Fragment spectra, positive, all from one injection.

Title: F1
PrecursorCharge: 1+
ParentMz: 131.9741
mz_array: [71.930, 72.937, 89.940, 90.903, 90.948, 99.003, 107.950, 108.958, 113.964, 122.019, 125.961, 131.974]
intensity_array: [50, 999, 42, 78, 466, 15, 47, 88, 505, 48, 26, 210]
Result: Reads as inorganic or metal-containing ion. Retention time: 1.8 min.

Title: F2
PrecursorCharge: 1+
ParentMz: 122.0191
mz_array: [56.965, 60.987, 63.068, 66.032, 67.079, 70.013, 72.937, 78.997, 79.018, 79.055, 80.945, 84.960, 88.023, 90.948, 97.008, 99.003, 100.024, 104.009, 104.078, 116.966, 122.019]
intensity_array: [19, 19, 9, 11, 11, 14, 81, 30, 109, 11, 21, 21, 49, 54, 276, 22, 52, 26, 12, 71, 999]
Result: Reads as inorganic or metal-containing ion. This scan alone may not settle the call. Retention time: 2.7 min.

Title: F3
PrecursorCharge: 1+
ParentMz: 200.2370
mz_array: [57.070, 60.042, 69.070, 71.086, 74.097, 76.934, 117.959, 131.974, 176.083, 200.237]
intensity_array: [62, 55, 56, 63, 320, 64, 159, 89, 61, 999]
ann: ["C4H9+", null, "C5H9+", "C5H11+", "C4H12N+", null, null, null, null, "C13H30N+ precursor"]
Result: Ion formula C13H30N+; adduct and structure open. Class: Organonitrogen compounds. This scan alone may not settle the call. Retention time: 5.3 min.

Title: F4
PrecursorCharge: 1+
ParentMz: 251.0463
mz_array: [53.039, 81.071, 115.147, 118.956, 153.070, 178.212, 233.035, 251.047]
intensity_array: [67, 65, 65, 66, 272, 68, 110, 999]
ann: ["C4H5+", "C6H9+", null, null, "C12H9+", null, "C12H10O3P+", "C12H12O4P+ precursor"]
Result: Tentative composition C12H12O4P+. Retention time: 7.5 min.
Structure candidates for C12H11O4P [M+H]+, most likely first: (4-phenylphenyl) dihydrogen phosphate, O=P(O)(O)Oc1ccc(-c2ccccc2)cc1, p=0.34; [2-(2-hydroxyphenyl)phenyl]phosphonic acid, O=P(O)(O)c1ccccc1-c1ccccc1O, p=0.06; none of these, p=0.60

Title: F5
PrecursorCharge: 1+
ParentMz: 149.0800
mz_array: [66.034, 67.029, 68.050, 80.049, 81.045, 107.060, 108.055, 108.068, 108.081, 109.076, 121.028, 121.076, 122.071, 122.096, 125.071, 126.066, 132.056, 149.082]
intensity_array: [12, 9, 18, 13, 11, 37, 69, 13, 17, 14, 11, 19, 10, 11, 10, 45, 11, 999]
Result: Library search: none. No confident formula. Retention time: 11.7 min.

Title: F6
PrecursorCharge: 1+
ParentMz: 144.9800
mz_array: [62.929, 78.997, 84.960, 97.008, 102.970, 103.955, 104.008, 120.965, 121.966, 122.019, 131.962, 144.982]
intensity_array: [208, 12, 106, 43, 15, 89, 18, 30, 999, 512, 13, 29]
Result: Reads as inorganic or metal-containing ion. Retention time: 12.0 min.

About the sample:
Mass spectrometer: Q Exactive
Method: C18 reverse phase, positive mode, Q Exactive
Run type: blank
Data set: ONR Primary - Stool
MassIVE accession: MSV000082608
